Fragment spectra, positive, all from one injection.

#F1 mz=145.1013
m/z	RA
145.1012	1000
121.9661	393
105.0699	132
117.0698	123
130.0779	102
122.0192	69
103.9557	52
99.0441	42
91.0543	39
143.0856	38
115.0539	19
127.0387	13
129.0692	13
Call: Ion formula C11H13+; adduct and structure open. tR 194 s.

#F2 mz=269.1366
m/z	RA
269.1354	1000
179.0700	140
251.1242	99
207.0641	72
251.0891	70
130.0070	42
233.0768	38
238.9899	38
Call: Tentative composition C12H22NaO5+. This scan alone may not settle the call. tR 85 s.

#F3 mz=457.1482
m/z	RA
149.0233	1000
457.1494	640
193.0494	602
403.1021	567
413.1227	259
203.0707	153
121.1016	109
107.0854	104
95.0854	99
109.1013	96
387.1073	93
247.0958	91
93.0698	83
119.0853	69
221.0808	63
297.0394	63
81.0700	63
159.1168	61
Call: Tentative composition C24H25O9+. Another ion of the same compound would help confirm this. tR 334 s.
Peak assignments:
457.1494 C24H25O9+ (precursor)
413.1227 C22H21O8+ (C2H4O lost)
403.1021 C20H19O9+ (C4H6 lost)
387.1073 C20H19O8+ (C4H6O lost)
297.0394 C16H9O6+ (C8H16O3 lost)
247.0958 C14H15O4+
221.0808 C12H13O4+
203.0707 C12H11O3+
193.0494 C10H9O4+
159.1168 C12H15+
149.0233 C8H5O3+
119.0853 C9H11+
109.1013 C8H13+
107.0854 C8H11+
95.0854 C7H11+
93.0698 C7H9+
81.0700 C6H9+

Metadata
Organism listed for the study: Homo sapiens
Acquired on: Q Exactive
This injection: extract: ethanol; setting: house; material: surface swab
Data set: Homechem LCMS data
